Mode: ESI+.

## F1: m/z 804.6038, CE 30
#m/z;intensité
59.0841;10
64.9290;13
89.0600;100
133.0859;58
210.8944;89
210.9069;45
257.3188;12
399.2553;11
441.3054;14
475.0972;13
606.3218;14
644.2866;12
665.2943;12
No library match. No formula scored well. Low-mass fragments fit 133.0859 C6H13O3+, 89.0600 C4H9O2+. Retention 175 s.

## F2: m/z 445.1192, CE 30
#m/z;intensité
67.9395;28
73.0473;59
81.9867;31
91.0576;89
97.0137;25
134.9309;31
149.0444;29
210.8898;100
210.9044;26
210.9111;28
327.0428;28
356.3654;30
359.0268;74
Ion formula probably C20H26KN2O5S+. Some main peaks are unassigned, so the spectrum may be mixed. Retention 175 s.

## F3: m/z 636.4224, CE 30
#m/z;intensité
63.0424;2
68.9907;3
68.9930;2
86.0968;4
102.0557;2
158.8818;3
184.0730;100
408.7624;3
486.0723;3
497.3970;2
Ion formula probably C32H63NO9P+. Confidence 0.65. Retention 175 s.
Peak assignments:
- 184.0730: C5H15NO4P+

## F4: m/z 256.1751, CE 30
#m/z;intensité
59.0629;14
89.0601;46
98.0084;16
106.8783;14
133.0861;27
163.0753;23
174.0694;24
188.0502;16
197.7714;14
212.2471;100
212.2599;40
Ion formula probably C10H26NO6+. Some main peaks are unassigned, so the spectrum may be mixed. The spectrum may be mixed. Retention 176 s.

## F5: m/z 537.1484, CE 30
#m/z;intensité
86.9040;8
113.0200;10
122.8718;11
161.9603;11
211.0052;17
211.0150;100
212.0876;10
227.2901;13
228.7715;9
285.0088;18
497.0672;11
Likely siloxane background ion. This scan alone may not settle the call. Confidence 0.93. Retention 176 s.

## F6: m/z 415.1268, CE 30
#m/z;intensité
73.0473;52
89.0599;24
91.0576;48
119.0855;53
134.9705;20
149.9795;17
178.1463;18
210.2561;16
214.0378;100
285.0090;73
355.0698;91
Likely siloxane background ion. Confidence 0.95. Retention 176 s.

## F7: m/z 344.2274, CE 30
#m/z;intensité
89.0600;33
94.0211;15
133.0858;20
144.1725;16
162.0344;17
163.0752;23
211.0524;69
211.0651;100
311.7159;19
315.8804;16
Ion formula probably C14H34NO8+. Some main peaks are unassigned, so the spectrum may be mixed. Retention 176 s.

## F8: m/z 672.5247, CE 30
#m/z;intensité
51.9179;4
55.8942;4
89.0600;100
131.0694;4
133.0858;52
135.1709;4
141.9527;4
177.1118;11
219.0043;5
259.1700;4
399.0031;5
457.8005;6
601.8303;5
Likely formula C34H70O11 ([M+NH4]+, ion C34H74NO11+). Likely class: Organooxygen compounds. Confidence 0.88. Retention 177 s.
Possible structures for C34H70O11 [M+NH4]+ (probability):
- CCCCCCCCCCCCCCOCCOCCOCCOCCOCCOCCOCCOCCOCCOCCO, p=0.28
- CCCCCCCCCCCCC(C)OCCOCCOCCOCCOCCOCCOCCOCCOCCOCCO (in silico), p=0.05
- not listed, p=0.67
Peak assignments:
- 89.0600: C4H9O2+
- 133.0858: C6H13O3+
- 177.1118: C8H17O4+
- 259.1700: C17H23O2+

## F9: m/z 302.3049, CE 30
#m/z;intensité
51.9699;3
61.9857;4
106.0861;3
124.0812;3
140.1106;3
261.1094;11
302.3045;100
Ion formula probably C18H40NO2+. Retention 177 s.

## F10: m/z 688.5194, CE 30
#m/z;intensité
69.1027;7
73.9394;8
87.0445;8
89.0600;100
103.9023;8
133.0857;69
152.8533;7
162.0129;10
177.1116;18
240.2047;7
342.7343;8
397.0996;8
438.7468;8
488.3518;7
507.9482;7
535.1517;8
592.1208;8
Likely formula C34H70O12 ([M+NH4]+, ion C34H74NO12+). This scan alone may not settle the call. Confidence 0.80. Retention 177 s.
Possible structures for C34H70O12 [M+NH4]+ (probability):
- CCCCCCCCCCCCOCCOCCOCCOCCOCCOCCOCCOCCOCCOCCOCCO, p=0.33
- CCCCCCCOCCOCCOCCOCCOCCOCCOCCOCCOCCOCCOCCOCCCCC, p=0.06
- CCCCCCOCCOCCOCCOCCOCCOCCOCCOCCOCCOCCOCCOCCCCCC, p=0.06
- CCCCCCCCCOCCOCCOCCOCCOCCOCCOCCOCCOCCOCCOCCOCCC, p=0.04
- CCCCCCCCOCCOCCOCCOCCOCCOCCOCCOCCOCCOCCOCCOCCCC, p=0.03
- not listed, p=0.48
Peak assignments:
- 87.0445: C4H7O2+
- 89.0600: C4H9O2+
- 133.0857: C6H13O3+
- 177.1116: C8H17O4+

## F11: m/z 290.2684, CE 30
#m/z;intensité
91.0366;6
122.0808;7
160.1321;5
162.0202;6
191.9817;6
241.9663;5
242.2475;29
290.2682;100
Ion formula probably C16H36NO3+. Confidence 0.78. Retention 177 s.
Possible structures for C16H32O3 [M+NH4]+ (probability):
- 16-hydroxypalmitic acid, O=C(O)CCCCCCCCCCCCCCCO, p=0.11
- not listed, p=0.89
Peak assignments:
- 122.0808: C4H12NO3+
- 242.2475: C15H32NO+ (CH4O2 lost)
- 290.2682: C16H36NO3+ precursor

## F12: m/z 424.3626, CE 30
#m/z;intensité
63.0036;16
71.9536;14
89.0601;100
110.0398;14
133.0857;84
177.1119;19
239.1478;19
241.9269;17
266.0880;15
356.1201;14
Tentatively Laureth-5, CCCCCCCCCCCCOCCOCCOCCOCCOCCO or a related isomer (C22H46O6, [M+NH4]+). This scan alone may not settle the call. Confidence 0.64. Retention 178 s.
Possible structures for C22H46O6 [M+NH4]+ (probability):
- Laureth-5, CCCCCCCCCCCCOCCOCCOCCOCCOCCO, p=0.64
- CCCCCC(C)CCCCCOCCOCCOCCOCCOCCO, p=0.06
- CCCCCCCCC(C)CCOCCOCCOCCOCCOCCO, p=0.05
- CCCCCCC(C)CCCCOCCOCCOCCOCCOCCO, p=0.03
- not listed, p=0.22

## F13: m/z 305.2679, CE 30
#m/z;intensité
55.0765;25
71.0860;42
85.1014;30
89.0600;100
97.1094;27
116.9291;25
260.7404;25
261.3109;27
Ion formula probably C17H37O4+. Confidence 0.81. Retention 178 s.
Possible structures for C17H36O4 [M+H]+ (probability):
- 2-[2-(2-undecoxyethoxy)ethoxy]ethanol, CCCCCCCCCCCOCCOCCOCCO, p=0.30
- not listed, p=0.70
Peak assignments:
- 71.0860: C5H11+
- 85.1014: C6H13+

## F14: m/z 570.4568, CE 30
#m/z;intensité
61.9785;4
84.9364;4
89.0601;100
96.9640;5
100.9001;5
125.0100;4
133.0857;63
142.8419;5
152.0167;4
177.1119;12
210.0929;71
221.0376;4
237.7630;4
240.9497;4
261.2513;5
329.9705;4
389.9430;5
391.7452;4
Likely formula C29H60O9 ([M+NH4]+, ion C29H64NO9+). This scan alone may not settle the call. Confidence 0.90. Retention 179 s.
Possible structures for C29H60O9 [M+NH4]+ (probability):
- CCCCCCCCCCCC(C)OCCOCCOCCOCCOCCOCCOCCOCCO, p=0.23
- CCCCCCCCCCCCCOCCOCCOCCOCCOCCOCCOCCOCCO, p=0.13
- CCCCCCCCCCC(CC)OCCOCCOCCOCCOCCOCCOCCOCCO (in silico), p=0.03
- CCCCCCC(CCCCCC)OCCOCCOCCOCCOCCOCCOCCOCCO (in silico), p=0.03
- not listed, p=0.58
Peak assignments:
- 89.0601: C4H9O2+
- 133.0857: C6H13O3+
- 177.1119: C8H17O4+

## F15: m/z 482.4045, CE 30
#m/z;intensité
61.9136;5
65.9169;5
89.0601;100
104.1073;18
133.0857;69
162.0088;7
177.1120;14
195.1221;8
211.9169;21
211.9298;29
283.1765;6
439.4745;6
Likely formula C25H52O7 ([M+NH4]+, ion C25H56NO7+). Likely class: Organooxygen compounds. Confidence 0.84. Retention 179 s.
Possible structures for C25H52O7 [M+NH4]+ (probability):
- CCCCCCCCCCCCCOCCOCCOCCOCCOCCOCCO, p=0.27
- CCCCCCCCCCCC(C)OCCOCCOCCOCCOCCOCCO (in silico), p=0.08
- not listed, p=0.65
Peak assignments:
- 195.1221: C8H19O5+

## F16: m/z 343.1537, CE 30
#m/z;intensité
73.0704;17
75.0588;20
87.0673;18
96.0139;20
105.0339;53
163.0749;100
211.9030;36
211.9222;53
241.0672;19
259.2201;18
Tentatively Di(propylene glycol) dibenzoate, CC(COCC(C)OC(=O)c1ccccc1)OC(=O)c1ccccc1 (C20H22O5, [M+H]+). Some main peaks are unassigned, so the spectrum may be mixed. The spectrum may be mixed. Retention 179 s.

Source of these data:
MS platform: Thermo Q Exactive HF-X Orbitrap
Run type: pooled QC
Method: reversed phase C30, polarity switching
Run details: sec fraction: QC Pool; chromatography: Reversed phase; Thermo Accucore C30 (150 x 2.1 mm, 2.6 µm); material: Blood (plasma); sample source: Plasma VLDL Fraction
Title: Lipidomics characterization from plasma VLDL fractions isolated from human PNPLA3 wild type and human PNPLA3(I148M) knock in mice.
